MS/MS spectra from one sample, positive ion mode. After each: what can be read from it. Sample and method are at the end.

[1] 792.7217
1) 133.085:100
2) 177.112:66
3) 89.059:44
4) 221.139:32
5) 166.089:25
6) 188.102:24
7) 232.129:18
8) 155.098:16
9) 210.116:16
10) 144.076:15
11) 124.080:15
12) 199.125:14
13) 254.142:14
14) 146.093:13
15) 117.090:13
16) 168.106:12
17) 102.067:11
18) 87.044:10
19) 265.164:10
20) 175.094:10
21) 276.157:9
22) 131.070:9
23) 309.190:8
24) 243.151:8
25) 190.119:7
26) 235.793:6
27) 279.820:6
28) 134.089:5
Small ions: 89.059 C4H9O2+, 87.044 C4H7O2+. Commonly read as 89.059 (polyethylene glycol unit), though other structures fit. RT = 4.8 min

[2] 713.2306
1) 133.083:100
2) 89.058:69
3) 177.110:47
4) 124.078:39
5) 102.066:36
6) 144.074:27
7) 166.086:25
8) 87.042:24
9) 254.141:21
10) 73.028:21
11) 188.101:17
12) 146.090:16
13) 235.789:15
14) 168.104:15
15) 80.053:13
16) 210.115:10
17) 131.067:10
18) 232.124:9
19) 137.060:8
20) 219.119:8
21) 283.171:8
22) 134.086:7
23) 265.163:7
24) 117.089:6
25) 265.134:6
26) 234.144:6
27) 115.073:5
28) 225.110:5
Small ions: 89.058 C4H9O2+, 87.042 C4H7O2+, 73.028 C3H5O2+. Commonly read as 89.058 (polyethylene glycol unit), though other structures fit. RT = 5.0 min

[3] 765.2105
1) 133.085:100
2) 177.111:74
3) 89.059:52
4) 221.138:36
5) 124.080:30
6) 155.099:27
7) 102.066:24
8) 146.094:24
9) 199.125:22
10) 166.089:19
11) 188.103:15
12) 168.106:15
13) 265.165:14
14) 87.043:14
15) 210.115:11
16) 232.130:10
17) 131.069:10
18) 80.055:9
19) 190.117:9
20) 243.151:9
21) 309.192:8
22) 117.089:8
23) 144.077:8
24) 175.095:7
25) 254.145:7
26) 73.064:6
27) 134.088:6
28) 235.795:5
Small ions: 89.059 C4H9O2+, 87.043 C4H7O2+. Commonly read as 89.059 (polyethylene glycol unit), though other structures fit. RT = 4.8 min

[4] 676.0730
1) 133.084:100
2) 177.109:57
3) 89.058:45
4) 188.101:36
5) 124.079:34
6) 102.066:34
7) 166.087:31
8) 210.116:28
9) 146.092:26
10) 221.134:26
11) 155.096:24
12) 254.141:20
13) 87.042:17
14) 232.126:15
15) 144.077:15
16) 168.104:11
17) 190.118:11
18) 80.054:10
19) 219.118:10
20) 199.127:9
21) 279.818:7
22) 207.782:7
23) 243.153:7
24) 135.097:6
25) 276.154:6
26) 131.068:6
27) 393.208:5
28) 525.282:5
Small ions: 89.058 C4H9O2+, 87.042 C4H7O2+. Commonly read as 89.058 (polyethylene glycol unit), though other structures fit. RT = 5.0 min

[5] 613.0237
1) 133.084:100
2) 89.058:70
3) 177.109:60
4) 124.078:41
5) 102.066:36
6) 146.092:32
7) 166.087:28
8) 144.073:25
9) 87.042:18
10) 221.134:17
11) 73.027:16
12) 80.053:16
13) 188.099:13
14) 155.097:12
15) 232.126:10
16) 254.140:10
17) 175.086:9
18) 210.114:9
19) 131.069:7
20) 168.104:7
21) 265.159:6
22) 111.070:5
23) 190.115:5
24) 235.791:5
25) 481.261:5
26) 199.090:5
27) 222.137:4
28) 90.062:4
Small ions: 89.058 C4H9O2+, 87.042 C4H7O2+, 73.027 C3H5O2+. Commonly read as 89.058 (polyethylene glycol unit), though other structures fit. RT = 5.0 min

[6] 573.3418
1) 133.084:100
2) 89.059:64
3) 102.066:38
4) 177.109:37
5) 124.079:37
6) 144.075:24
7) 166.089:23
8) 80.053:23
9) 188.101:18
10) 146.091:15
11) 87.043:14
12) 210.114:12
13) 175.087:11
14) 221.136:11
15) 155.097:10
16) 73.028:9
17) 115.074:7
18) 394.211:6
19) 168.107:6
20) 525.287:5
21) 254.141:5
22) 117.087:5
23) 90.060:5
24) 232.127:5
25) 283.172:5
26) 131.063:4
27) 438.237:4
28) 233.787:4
Small ions: 89.059 C4H9O2+, 87.043 C4H7O2+, 73.028 C3H5O2+. Commonly read as 89.059 (polyethylene glycol unit), though other structures fit. RT = 5.0 min

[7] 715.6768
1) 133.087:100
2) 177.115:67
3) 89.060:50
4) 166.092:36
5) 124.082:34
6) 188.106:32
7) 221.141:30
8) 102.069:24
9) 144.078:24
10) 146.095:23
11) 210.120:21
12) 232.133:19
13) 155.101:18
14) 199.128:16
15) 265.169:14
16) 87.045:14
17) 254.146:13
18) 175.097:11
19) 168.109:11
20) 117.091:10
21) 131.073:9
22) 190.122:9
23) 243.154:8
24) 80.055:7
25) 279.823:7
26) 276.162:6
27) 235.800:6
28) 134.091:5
Small ions: 89.060 C4H9O2+, 87.045 C4H7O2+. Commonly read as 89.060 (polyethylene glycol unit), though other structures fit. RT = 4.7 min

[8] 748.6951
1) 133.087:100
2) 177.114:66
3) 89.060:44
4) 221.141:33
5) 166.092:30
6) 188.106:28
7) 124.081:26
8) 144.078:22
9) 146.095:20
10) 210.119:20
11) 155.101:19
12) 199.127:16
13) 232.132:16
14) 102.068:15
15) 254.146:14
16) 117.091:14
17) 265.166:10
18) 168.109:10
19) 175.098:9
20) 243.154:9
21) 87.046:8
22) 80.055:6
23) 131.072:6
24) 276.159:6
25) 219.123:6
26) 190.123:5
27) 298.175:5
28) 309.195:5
Small ions: 89.060 C4H9O2+. Commonly read as 89.060 (polyethylene glycol unit), though other structures fit. RT = 4.8 min

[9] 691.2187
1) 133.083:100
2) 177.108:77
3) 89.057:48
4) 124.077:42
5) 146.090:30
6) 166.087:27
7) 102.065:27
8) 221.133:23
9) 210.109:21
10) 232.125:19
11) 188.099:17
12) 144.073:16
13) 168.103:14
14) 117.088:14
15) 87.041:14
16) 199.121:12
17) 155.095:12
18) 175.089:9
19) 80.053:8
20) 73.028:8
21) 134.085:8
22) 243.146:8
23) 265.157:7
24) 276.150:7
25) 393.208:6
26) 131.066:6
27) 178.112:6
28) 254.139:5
Small ions: 89.057 C4H9O2+, 73.028 C3H5O2+. Commonly read as 89.057 (polyethylene glycol unit), though other structures fit. RT = 5.0 min

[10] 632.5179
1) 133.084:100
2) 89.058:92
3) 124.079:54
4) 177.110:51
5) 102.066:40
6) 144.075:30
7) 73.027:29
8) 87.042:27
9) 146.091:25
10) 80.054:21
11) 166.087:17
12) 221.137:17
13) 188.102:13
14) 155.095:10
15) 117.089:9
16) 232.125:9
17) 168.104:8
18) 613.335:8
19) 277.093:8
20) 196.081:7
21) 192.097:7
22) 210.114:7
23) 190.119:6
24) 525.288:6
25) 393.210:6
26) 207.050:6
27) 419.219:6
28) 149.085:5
Small ions: 89.058 C4H9O2+, 87.042 C4H7O2+, 73.027 C3H5O2+. Commonly read as 89.058 (polyethylene glycol unit), though other structures fit. RT = 5.0 min

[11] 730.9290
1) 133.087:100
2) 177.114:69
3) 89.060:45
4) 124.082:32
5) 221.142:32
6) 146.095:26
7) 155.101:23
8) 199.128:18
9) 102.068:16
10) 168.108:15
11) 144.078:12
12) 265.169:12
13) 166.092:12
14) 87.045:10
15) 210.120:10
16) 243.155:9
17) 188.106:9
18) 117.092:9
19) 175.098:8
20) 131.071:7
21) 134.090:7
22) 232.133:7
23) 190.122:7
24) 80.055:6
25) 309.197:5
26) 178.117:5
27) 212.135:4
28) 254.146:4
Small ions: 89.060 C4H9O2+, 87.045 C4H7O2+. Commonly read as 89.060 (polyethylene glycol unit), though other structures fit. RT = 4.8 min

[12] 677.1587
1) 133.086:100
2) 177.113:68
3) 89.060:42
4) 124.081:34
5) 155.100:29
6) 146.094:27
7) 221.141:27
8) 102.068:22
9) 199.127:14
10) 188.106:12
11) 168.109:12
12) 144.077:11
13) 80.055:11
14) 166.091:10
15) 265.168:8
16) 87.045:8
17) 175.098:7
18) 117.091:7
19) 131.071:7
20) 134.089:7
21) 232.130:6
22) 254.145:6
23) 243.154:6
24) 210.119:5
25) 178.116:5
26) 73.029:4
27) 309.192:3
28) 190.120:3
Small ions: 117.091 C6H13O2+, 89.060 C4H9O2+, 87.045 C4H7O2+. Commonly read as 89.060 (polyethylene glycol unit), though other structures fit. RT = 4.7 min

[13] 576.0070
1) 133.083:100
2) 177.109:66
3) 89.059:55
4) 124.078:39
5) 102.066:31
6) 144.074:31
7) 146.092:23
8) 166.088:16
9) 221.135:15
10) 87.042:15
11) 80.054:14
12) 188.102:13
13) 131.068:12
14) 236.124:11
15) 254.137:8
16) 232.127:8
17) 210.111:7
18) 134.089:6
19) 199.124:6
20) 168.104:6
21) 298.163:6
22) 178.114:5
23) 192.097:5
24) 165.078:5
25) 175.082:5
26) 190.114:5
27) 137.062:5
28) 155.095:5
Small ions: 89.059 C4H9O2+, 87.042 C4H7O2+. Commonly read as 89.059 (polyethylene glycol unit), though other structures fit. RT = 5.0 min

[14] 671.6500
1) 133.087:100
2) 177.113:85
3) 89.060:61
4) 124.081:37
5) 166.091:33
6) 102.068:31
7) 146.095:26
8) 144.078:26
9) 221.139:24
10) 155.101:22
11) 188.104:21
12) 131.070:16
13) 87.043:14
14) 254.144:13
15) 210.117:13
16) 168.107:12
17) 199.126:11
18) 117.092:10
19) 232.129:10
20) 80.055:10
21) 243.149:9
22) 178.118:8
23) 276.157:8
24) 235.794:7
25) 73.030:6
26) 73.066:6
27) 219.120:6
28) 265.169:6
Small ions: 117.092 C6H13O2+, 89.060 C4H9O2+, 87.043 C4H7O2+. Commonly read as 89.060 (polyethylene glycol unit), though other structures fit. RT = 4.7 min

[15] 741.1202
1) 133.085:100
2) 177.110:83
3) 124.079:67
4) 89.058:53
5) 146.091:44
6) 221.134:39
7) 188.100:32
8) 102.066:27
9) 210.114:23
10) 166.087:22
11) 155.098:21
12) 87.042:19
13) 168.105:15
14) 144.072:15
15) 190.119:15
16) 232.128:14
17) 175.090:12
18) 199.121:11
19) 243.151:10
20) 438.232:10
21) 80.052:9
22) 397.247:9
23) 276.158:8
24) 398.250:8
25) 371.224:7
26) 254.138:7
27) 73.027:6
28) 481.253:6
Small ions: 89.058 C4H9O2+, 87.042 C4H7O2+, 73.027 C3H5O2+. Commonly read as 89.058 (polyethylene glycol unit), though other structures fit. RT = 5.0 min

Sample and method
Organism: Homo sapiens
MS platform: maXis
Sample: material: feces; clinical group: ulcerative colitis
Dataset: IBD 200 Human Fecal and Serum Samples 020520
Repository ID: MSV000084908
